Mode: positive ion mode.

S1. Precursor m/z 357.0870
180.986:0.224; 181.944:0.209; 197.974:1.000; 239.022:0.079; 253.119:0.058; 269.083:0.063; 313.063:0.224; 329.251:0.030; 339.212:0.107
Likely Penicillin G, CC1(C)SC2C(NC(=O)Cc3ccccc3)C(=O)N2C1C(=O)O or a close isomer (C16H18N2O4S, [M+Na]+). Class: Peptidomimetics. A better scan would help confirm this. (p = 0.82). Observed at 3.8 min.
Annotated peaks: 269.083 C13H17O4S+ (C3HN2Na lost)
Chance of each structure for C16H18N2O4S [M+Na]+: 0.82 Penicillin G, CC1(C)SC2C(NC(=O)Cc3ccccc3)C(=O)N2C1C(=O)O; 0.18 something else

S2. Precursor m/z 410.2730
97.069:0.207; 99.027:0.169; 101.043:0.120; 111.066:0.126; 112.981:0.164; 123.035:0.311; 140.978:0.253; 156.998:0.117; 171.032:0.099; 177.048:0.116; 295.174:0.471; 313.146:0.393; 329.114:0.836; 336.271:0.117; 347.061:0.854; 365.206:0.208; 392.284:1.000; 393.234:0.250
Tentative composition C19H40NO8+. A better scan would help confirm this. Much of the strong signal is not assigned to this ion. Observed at 3.2 min.

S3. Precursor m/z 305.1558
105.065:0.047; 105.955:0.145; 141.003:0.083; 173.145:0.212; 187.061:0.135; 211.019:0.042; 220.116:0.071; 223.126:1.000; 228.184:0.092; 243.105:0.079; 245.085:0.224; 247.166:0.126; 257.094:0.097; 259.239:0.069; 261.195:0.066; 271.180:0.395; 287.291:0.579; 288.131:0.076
The ion is C12H26NaO7+. Another ion of the same compound would help confirm this. Much of the strong signal is not assigned to this ion. Observed at 3.3 min.

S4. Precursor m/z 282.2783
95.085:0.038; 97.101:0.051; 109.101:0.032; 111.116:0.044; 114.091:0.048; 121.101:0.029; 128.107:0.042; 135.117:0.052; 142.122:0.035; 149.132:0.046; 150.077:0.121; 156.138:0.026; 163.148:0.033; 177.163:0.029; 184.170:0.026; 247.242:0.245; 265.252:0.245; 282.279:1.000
A weak lead: FA 18:1 amide, C18H35NO, [M+H]+. (p = 0.60). Observed at 3.5 min.
Annotated peaks: 95.085 C7H11+; 97.101 C7H13+; 109.101 C8H13+; 111.116 C8H15+; 114.091 C6H12NO+; 121.101 C9H13+; 128.107 C7H14NO+; 135.117 C10H15+; 142.122 C8H16NO+; 149.132 C11H17+; 156.138 C9H18NO+; 184.170 C11H22NO+ (C7H14 lost); 247.242 C18H31+ (H2O + NH3 lost); 265.252 C18H33O+ (NH3 lost); 282.279 precursor

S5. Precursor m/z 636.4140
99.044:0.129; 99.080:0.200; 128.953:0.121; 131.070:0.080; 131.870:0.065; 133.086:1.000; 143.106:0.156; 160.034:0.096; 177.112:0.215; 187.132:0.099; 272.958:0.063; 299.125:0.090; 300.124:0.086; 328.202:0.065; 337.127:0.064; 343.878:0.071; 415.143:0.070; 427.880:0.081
Fragments with one fitting formula: 133.086 C6H13O3+, 99.080 C6H11O+, 99.044 C5H7O2+. Observed at 3.2 min.

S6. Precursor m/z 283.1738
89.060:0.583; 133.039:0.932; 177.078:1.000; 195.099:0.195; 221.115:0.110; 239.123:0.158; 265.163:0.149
The ion is C12H27O7+. Much of the strong signal is not assigned to this ion. Observed at 3.1 min.

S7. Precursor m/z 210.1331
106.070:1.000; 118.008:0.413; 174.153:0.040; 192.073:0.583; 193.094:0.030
Tentative composition C8H20NO5+. A better scan would help confirm this. Much of the strong signal is not assigned to this ion. Observed at 3.4 min.

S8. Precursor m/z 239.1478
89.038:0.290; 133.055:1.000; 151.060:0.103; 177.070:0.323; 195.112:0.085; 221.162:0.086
The ion is C10H23O6+. A better scan would help confirm this. Much of the strong signal is not assigned to this ion. Observed at 2.9 min.

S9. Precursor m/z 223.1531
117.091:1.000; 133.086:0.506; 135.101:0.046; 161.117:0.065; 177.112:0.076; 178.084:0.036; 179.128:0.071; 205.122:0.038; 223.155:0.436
Tentatively 3,6,9,12-Tetraoxatetradecan-1-ol, CCOCCOCCOCCOCCO (C10H22O5, [M+H]+). Class: Organooxygen compounds. (p = 0.68). Observed at 3.9 min.
Annotated peaks: 117.091 C6H13O2+; 133.086 C6H13O3+ (C4H10O2 lost); 135.101 C6H15O3+ (C4H8O2 lost); 161.117 C8H17O3+ (C2H6O2 lost); 177.112 C8H17O4+ (C2H6O lost); 179.128 C8H19O4+ (C2H4O lost); 223.155 precursor
Chance of each structure for C10H22O5 [M+H]+: 0.68 3,6,9,12-Tetraoxatetradecan-1-ol, CCOCCOCCOCCOCCO; 0.32 something else

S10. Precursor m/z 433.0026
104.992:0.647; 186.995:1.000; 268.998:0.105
Probably not a sample metabolite as such: salt cluster ion, C10H15O10Na6+. (p = 0.87). Observed at 3.3 min.

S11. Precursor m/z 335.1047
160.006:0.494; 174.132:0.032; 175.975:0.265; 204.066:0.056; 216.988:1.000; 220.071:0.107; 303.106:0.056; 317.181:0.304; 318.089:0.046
The ion is C16H19N2O4S+. A better scan would help confirm this. Much of the strong signal is not assigned to this ion. Observed at 3.9 min.

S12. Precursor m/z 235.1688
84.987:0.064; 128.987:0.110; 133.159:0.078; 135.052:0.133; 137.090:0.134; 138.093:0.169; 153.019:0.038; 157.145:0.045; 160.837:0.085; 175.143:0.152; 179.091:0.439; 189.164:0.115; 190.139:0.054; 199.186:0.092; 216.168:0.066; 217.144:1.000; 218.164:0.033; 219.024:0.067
Tentative composition C15H23O2+. A better scan would help confirm this. Much of the strong signal is not assigned to this ion. Observed at 3.7 min.

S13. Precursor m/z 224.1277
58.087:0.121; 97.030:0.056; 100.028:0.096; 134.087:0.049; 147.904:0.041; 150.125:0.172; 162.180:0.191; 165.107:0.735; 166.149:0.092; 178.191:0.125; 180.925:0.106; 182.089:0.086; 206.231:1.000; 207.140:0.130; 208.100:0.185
Tentative composition C12H18NO3+. A better scan would help confirm this. Much of the strong signal is not assigned to this ion. Observed at 3.6 min.

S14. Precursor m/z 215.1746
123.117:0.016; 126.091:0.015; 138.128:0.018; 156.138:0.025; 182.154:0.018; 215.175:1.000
Tentatively N-(1-hydroxy-2,2,6,6-tetramethylpiperidin-4-yl)acetamide, CC(=O)NC1CC(C)(C)N(O)C(C)(C)C1 (C11H22N2O2, [M+H]+). Class: Piperidines. (p = 0.65). Observed at 3.9 min.
Annotated peaks: 123.117 C9H15+ (C2H8N2O2 lost); 126.091 C7H12NO+ (C4H11NO lost); 138.128 C9H16N+ (C2H7NO2 lost); 156.138 C9H18NO+ (C2H5NO lost); 215.175 precursor
Chance of each structure for C11H22N2O2 [M+H]+: 0.65 N-(1-hydroxy-2,2,6,6-tetramethylpiperidin-4-yl)acetamide, CC(=O)NC1CC(C)(C)N(O)C(C)(C)C1; 0.03 N-(1-hydroxy-2,2,6,6-tetramethylpiperidin-3-yl)acetamide, CC(=O)NC1CCC(C)(C)N(O)C1(C)C; 0.03 N-(1-hydroxy-2,2,5,6-tetramethylpiperidin-4-yl)acetamide, CC(=O)NC1CC(C)(C)N(O)C(C)C1C; 0.29 something else

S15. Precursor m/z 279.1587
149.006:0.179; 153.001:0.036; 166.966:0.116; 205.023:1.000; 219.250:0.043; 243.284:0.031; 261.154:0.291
Tentative composition C16H23O4+. A better scan would help confirm this. Much of the strong signal is not assigned to this ion. Observed at 3.6 min.

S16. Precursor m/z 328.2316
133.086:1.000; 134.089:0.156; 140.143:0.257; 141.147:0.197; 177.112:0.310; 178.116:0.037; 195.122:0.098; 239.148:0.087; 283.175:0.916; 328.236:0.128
Tentative composition C14H34NO7+. Class: Organooxygen compounds. (p = 0.81). Observed at 3.2 min.
Annotated peaks: 133.086 C6H13O3+; 177.112 C8H17O4+; 195.122 C8H19O5+; 239.148 C10H23O6+ (C4H11NO lost); 283.175 C12H27O7+ (C2H7N lost); 328.236 precursor

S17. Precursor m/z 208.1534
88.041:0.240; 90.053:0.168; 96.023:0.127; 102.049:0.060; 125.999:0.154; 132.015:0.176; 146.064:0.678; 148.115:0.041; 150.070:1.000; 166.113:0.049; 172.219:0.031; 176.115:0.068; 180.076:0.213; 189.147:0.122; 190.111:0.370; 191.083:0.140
Tentative composition C9H22NO4+. A better scan would help confirm this. Much of the strong signal is not assigned to this ion. Observed at 3.1 min.

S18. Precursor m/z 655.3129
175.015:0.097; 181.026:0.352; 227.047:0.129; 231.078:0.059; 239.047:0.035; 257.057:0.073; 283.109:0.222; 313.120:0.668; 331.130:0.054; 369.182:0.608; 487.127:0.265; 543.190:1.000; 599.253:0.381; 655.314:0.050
Ranked ion formulas (unconfirmed): C40H44N2NaO5+ (score 0.19, explains 100%). Precursor loses C4H8 to 599.253. Observed at 3.0 min.

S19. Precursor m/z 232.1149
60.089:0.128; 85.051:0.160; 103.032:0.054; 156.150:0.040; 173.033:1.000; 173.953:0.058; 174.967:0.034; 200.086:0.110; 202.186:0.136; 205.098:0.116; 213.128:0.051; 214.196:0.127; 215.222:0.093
Tentative composition C8H19NNaO5+. Another ion of the same compound would help confirm this. Much of the strong signal is not assigned to this ion. Observed at 3.4 min.

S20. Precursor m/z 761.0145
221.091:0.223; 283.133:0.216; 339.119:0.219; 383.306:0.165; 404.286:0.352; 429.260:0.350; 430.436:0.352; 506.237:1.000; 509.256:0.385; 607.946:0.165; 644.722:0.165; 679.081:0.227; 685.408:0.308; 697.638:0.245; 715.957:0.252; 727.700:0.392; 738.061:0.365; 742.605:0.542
Probably not a sample metabolite as such: salt cluster ion, C18H27O18Na10+. A better scan would help confirm this. (p = 0.84). Observed at 3.4 min.

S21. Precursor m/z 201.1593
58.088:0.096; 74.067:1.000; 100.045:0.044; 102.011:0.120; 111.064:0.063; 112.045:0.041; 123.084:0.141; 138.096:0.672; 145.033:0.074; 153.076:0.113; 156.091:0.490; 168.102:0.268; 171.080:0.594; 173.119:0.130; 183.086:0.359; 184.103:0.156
Unassigned. Observed at 3.8 min.

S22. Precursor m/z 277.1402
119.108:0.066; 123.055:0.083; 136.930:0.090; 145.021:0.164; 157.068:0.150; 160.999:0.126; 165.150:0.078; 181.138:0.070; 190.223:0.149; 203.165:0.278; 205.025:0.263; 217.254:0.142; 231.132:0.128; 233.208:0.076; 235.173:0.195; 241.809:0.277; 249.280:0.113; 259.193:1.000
Tentative composition C14H22NaO4+. Another ion of the same compound would help confirm this. Much of the strong signal is not assigned to this ion. Observed at 3.5 min.

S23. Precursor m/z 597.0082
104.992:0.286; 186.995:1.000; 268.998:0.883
Probably not a sample metabolite as such: salt cluster ion, C14H21O14Na8+. (p = 0.94). Observed at 3.3 min.

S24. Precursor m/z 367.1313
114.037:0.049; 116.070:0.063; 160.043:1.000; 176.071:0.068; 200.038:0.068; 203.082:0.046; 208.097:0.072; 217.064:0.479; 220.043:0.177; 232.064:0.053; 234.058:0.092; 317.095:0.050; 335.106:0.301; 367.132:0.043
Likely COC(=O)C(NC(=O)Cc1ccccc1)C1NC(C(=O)O)C(C)(C)S1 (C17H22N2O5S, [M+H]+). Class: Carboxylic acids and derivatives. (p = 0.72). Observed at 3.7 min.
Annotated peaks: 114.037 C5H8NS+; 116.070 C5H10NO2+; 160.043 C6H10NO2S+ (*C1NC(C(=O)O)C(C)(C)S1); 176.071 C10H10NO2+; 200.038 C8H10NO3S+; 203.082 C11H11N2O2+; 208.097 C11H14NO3+ (*C(NC(=O)Cc1ccccc1)C(=O)OC); 220.043 C11H10NO2S+; 232.064 C9H14NO4S+ (*C(C(=O)OC)C1NC(C(=O)O)C(C)(C)S1); 234.058 C12H12NO2S+; 317.095 C16H17N2O3S+ (CH6O2 lost); 335.106 C16H19N2O4S+ (CH4O lost); 367.132 precursor
Chance of each structure for C17H22N2O5S [M+H]+: 0.72 COC(=O)C(NC(=O)Cc1ccccc1)C1NC(C(=O)O)C(C)(C)S1; 0.28 something else

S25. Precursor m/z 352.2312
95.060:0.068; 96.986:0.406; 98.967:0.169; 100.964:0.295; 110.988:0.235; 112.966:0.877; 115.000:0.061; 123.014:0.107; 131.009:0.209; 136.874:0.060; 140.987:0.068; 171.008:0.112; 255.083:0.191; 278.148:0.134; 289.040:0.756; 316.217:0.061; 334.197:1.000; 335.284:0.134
The ion is C16H34NO7+. A better scan would help confirm this. Much of the strong signal is not assigned to this ion. Observed at 3.2 min.

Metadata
Species: Homo sapiens
Instrument: LTQ Orbitrap Velos
Material: Calu-3 2B4 cells
Treatment: MERS-CoV delta16 mutant infection
Time: 18 hours
Method: lipidomics, positive mode
Dataset: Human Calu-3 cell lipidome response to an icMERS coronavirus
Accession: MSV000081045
